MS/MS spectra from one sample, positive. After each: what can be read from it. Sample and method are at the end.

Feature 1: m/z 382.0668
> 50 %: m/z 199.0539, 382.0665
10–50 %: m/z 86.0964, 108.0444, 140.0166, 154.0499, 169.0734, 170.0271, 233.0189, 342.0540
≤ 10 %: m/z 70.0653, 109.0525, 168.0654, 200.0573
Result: Candidate ion formulas, none certain: C16H14F2N3O4S+ (91% of fragment height). Assuming C16H14F2N3O4S+: main product ions: 170.0271 C7H8NO2S+, 140.0166 C6H6NOS+, 108.0444 C6H6NO+. Eluted at 2.7 min.

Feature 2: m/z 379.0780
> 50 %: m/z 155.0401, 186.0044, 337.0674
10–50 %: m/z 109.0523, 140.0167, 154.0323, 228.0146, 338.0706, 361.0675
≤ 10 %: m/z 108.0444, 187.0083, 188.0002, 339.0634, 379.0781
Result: Neutral losses: H2O to 361.0675, C2H2O to 337.0674. Main product ions: 337.0674 C15H17N2O3S2+, 228.0146 C9H10NO2S2+, 186.0044 C7H8NOS2+, 140.0167 C6H6NOS+. Tentative composition C17H19N2O4S2+. Confidence 0.53. Eluted at 3.2 min.

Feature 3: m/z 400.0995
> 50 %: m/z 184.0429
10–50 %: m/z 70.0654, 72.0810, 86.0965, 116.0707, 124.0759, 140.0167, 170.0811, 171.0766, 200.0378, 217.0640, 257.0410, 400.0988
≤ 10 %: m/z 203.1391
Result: Peaks explained: 257.0410 C10H13N2O2S2+, 184.0429 C8H10NO2S+, 170.0811 C8H12NO3+, 116.0707 C5H10NO2+, 86.0965 C5H12N+, 70.0654 C4H8N+. Likely formula C16H21N3O5S2 ([M+H]+, ion C16H22N3O5S2+). Confidence 0.79. Eluted at 2.2 min.

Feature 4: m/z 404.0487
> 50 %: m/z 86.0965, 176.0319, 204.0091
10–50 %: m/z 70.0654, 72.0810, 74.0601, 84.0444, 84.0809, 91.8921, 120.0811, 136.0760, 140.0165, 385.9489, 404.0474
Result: Fragments with one fitting formula: 120.0811 C8H10N+, 86.0965 C5H12N+, 84.0444 C4H6NO+, 72.0810 C4H10N+, 70.0654 C4H8N+. Often a marker: 120.0811 (phenylalanine immonium), 86.0965 (leucine or isoleucine immonium), 84.0444 (glutamate or glutamine fragment); isomers are possible. Eluted at 2.7 min.

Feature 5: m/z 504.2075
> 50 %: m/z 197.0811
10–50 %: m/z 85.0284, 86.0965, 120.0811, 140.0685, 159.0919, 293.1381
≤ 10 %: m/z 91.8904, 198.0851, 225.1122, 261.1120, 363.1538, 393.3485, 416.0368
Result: Tentative composition C22H34NO12+. Confidence 0.59. Eluted at 3.1 min.
Candidates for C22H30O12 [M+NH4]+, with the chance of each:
- CC=C(C)C(=O)OCC1(O)COC(OC2C(Oc3ccc(O)cc3)OC(CO)C(O)C2O)C1O (0.10)
- something else (0.90)

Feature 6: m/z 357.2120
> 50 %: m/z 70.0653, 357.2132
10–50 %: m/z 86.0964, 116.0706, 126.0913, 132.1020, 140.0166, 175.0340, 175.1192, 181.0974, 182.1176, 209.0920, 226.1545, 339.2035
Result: Likely formula C16H28N4O5 ([M+H]+, ion C16H29N4O5+). A better scan would help confirm this. Confidence 0.77. Eluted at 1.1 min.

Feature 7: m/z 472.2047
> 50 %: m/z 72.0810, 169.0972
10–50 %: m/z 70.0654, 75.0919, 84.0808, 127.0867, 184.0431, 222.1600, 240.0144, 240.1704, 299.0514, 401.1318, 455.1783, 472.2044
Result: Neutral losses: NH3 to 455.1783. Fragments with one fitting formula: 169.0972 C8H13N2O2+, 127.0867 C6H11N2O+, 84.0808 C5H10N+, 75.0919 C3H11N2+, 72.0810 C4H10N+. Often a marker: 84.0808 (lysine or pipecolate immonium); isomers are possible. Candidate ion formulas, none certain: C22H31N3NaO7+ (92% of fragment height). Eluted at 1.3 min.

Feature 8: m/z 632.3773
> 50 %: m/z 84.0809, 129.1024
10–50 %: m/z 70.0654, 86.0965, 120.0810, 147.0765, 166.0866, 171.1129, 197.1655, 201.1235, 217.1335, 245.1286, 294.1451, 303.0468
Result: Fragment formulas: 129.1024 C6H13N2O+, 84.0809 C5H10N+, 70.0654 C4H8N+. Likely formula C31H49N7O7 ([M+H]+, ion C31H50N7O7+). Confidence 0.87. Eluted at 2.6 min.

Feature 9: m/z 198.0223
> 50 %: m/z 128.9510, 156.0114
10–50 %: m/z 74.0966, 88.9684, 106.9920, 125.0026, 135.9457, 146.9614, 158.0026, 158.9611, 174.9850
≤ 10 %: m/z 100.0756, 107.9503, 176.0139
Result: Neutral losses: C2H2O to 156.0114. Eluted at 2.1 min.

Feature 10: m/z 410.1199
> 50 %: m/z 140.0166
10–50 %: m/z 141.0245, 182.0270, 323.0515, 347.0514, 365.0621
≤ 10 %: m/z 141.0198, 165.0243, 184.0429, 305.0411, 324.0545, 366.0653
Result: Neutral losses: C2H7N to 365.0621. Assigned ions: 365.0621 C16H17N2O4S2+, 140.0166 C6H6NOS+. Tentative composition C18H24N3O4S2+. Confidence 0.60. Eluted at 3.1 min.

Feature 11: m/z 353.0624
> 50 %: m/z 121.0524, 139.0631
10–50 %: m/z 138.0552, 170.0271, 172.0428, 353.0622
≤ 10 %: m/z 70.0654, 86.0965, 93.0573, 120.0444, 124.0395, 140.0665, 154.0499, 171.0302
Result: Candidate ion formulas, none certain: C15H17N2O4S2+ (87% of fragment height). The first would be C15H16N2O4S2 as [M+H]+. Assuming C15H17N2O4S2+: peaks explained: 172.0428 C7H10NO2S+, 170.0271 C7H8NO2S+, 138.0552 C7H8NO2+, 124.0395 C6H6NO2+. Eluted at 2.6 min.

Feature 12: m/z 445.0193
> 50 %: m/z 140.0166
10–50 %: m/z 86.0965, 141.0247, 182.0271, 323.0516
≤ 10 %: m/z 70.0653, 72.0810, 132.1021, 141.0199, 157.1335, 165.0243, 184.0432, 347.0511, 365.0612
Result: Fragments with one fitting formula: 86.0965 C5H12N+, 72.0810 C4H10N+. Often a marker: 86.0965 (leucine or isoleucine immonium); isomers are possible. Eluted at 2.9 min.

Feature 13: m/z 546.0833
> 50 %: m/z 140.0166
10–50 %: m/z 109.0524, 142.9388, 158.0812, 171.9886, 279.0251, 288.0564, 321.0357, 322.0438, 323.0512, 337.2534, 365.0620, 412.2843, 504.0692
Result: Fragments with one fitting formula: 158.0812 C7H12NO3+. Eluted at 3.5 min.

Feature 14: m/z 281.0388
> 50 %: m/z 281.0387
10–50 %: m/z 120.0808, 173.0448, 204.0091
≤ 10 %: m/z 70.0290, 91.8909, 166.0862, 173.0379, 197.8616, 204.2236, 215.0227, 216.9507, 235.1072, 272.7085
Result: Fragments with one fitting formula: 173.0448 C7H9O5+, 70.0290 C3H4NO+. Eluted at 1.5 min.

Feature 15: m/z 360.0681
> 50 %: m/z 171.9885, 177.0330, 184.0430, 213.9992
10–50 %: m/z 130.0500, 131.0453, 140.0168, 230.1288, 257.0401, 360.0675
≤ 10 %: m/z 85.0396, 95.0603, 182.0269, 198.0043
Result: Candidate ion formulas, none certain: C13H18N3O5S2+ (86% of fragment height). The first would be C13H17N3O5S2 as [M+H]+. Assuming C13H18N3O5S2+: peaks explained: 213.9992 C8H8NO2S2+, 184.0430 C8H10NO2S+, 171.9885 C6H6NOS2+, 140.0168 C6H6NOS+, 131.0453 C4H7N2O3+, 130.0500 C5H8NO3+. Eluted at 1.4 min.

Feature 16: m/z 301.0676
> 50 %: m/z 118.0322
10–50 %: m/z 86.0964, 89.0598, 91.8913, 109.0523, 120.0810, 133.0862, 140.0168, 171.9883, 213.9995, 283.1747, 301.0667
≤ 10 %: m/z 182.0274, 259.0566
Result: Candidate ion formulas, none certain: C12H17N2O3S2+ (78% of fragment height). The first would be C12H16N2O3S2 as [M+H]+. Assuming C12H17N2O3S2+: assigned ions: 140.0168 C6H6NOS+, 120.0810 C8H10N+, 118.0322 C4H8NOS+, 86.0964 C5H12N+. Eluted at 2.8 min.

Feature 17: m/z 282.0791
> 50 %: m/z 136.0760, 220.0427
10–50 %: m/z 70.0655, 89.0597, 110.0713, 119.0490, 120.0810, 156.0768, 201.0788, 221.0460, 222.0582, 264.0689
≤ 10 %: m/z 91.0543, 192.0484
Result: Neutral losses: H2O to 264.0689, C2H4O2 to 222.0582. Fragments with one fitting formula: 156.0768 C6H10N3O2+, 136.0760 C8H10NO+, 120.0810 C8H10N+, 89.0597 C4H9O2+, 70.0655 C4H8N+. Often a marker: 136.0760 (tyrosine immonium), 120.0810 (phenylalanine immonium), 89.0597 (polyethylene glycol unit); isomers are possible. Candidate ion formulas, none certain: C13H16NO4S+ (70% of fragment height). Eluted at 2.1 min.

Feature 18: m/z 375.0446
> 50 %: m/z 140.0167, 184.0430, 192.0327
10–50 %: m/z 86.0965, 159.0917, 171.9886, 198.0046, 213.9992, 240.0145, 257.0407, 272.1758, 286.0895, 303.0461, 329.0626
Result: Fragments with one fitting formula: 159.0917 C10H11N2+, 86.0965 C5H12N+. Often a marker: 159.0917 (tryptophan immonium), 86.0965 (leucine or isoleucine immonium); isomers are possible. Eluted at 2.6 min.

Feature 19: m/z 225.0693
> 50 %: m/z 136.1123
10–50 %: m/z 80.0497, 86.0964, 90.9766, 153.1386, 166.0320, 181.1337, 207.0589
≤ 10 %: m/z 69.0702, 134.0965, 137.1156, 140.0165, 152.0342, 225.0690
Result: Neutral losses: H2O to 207.0589. Tentative composition C10H13N2O2S+. This ion alone may not settle the call. Much of the strong signal is not assigned to this ion. Eluted at 2.2 min.

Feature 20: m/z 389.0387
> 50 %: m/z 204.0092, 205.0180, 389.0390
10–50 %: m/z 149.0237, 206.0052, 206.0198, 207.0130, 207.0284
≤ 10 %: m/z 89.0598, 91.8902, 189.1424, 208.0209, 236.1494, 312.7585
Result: Fragments with one fitting formula: 89.0598 C4H9O2+. Candidate ion formulas, none certain: C10H16N4NaO7P2+ (78% of fragment height). Eluted at 3.1 min.

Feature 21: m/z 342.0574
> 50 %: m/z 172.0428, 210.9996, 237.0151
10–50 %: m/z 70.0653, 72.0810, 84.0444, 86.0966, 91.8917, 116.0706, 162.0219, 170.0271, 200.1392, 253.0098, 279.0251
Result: Assigned ions: 237.0151 C10H9N2OS2+, 210.9996 C8H7N2OS2+. Likely formula C13H15N3O4S2 ([M+H]+, ion C13H16N3O4S2+). Confidence 0.80. Eluted at 1.7 min.

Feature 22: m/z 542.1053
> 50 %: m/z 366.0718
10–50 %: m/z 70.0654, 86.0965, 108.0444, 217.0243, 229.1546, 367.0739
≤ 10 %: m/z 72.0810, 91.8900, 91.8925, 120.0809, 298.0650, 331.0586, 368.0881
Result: Fragments with one fitting formula: 108.0444 C6H6NO+, 86.0965 C5H12N+, 72.0810 C4H10N+, 70.0654 C4H8N+. Eluted at 2.9 min.

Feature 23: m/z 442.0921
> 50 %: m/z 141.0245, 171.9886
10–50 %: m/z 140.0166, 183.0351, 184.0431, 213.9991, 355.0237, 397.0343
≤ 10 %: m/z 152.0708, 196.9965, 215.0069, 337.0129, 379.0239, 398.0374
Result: Neutral losses: C2H7N to 397.0343. Main product ions: 397.0343 C16H17N2O4S3+, 355.0237 C14H15N2O3S3+, 184.0431 C8H10NO2S+, 171.9886 C6H6NOS2+. Tentative composition C18H24N3O4S3+. Confidence 0.53. Eluted at 3.3 min.

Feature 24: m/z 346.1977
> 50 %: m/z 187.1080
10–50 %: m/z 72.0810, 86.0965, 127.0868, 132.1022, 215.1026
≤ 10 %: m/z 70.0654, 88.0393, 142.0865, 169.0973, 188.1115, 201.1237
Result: Peaks explained: 187.1080 C8H15N2O3+, 86.0965 C5H12N+, 72.0810 C4H10N+. Tentatively Asp-Val-Leu, CC(C)CC(NC(=O)C(NC(=O)C(N)CC(=O)O)C(C)C)C(=O)O or a related isomer (C15H27N3O6, [M+H]+). Confidence 0.51. Eluted at 2.2 min.
Candidates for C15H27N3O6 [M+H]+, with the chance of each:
- Asp-Val-Leu, CC(C)CC(NC(=O)C(NC(=O)C(N)CC(=O)O)C(C)C)C(=O)O (0.29)
- Asp-Val-Ile, CCC(C)C(NC(=O)C(NC(=O)C(N)CC(=O)O)C(C)C)C(=O)O (0.12)
- something else (0.59)

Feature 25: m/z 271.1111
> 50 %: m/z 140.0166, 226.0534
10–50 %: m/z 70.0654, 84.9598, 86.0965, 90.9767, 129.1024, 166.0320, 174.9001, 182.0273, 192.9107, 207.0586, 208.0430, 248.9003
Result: Neutral losses: C2H7N to 226.0534. Assigned ions: 226.0534 C10H12NO3S+, 140.0166 C6H6NOS+, 86.0965 C5H12N+. Likely formula C12H18N2O3S ([M+H]+, ion C12H19N2O3S+). Confidence 0.80. Eluted at 2.4 min.
Candidates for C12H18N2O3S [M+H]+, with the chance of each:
- CCCNC(C)C(=O)Nc1c(C)csc1C(=O)O (0.10)
- something else (0.90)

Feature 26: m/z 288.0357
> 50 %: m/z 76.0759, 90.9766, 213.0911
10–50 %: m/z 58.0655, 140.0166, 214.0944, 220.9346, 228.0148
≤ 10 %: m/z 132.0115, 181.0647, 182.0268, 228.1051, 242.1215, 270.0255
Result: Neutral losses: C2H4O2 to 228.0148. Fragments with one fitting formula: 76.0759 C3H10NO+, 58.0655 C3H8N+. Eluted at 2.9 min.

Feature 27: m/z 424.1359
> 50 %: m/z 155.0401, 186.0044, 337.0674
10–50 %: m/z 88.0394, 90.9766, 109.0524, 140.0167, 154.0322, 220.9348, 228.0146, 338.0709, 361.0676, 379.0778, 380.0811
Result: Neutral losses: C2H7N to 379.0778. Fragments: 379.0778 C17H19N2O4S2+, 337.0674 C15H17N2O3S2+, 228.0146 C9H10NO2S2+, 186.0044 C7H8NOS2+. Tentative composition C19H26N3O4S2+. Confidence 0.55. Eluted at 3.2 min.

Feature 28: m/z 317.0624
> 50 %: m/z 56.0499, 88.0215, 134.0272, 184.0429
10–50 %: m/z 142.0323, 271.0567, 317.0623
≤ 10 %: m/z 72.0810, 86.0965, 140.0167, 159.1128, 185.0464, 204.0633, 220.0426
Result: Neutral losses: CH2O2 to 271.0567. Fragments: 134.0272 C4H8NO2S+, 88.0215 C3H6NS+. Likely formula C12H16N2O4S2 ([M+H]+, ion C12H17N2O4S2+). Confidence 0.83. Eluted at 2.0 min.

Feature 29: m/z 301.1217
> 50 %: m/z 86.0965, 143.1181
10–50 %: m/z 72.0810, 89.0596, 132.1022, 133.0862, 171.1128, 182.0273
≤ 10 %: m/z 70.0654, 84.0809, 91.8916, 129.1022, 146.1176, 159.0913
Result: Candidate ion formulas, none certain: C13H21N2O4S+ (90% of fragment height). The first would be C13H20N2O4S as [M+H]+. Assuming C13H21N2O4S+: peaks explained: 171.1128 C8H15N2O2+, 143.1181 C7H15N2O+, 132.1022 C6H14NO2+, 86.0965 C5H12N+. Eluted at 2.6 min.

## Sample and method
Organism or sample type: Homo sapiens
Instrument: Q Exactive
Preparation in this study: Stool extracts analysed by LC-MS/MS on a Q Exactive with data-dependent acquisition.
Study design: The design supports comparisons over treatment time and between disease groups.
Material: feces
Clinical group: Crohn's disease
Time: week 0
Dataset: Untargeted Metabolomics Samples UCSD
Accession: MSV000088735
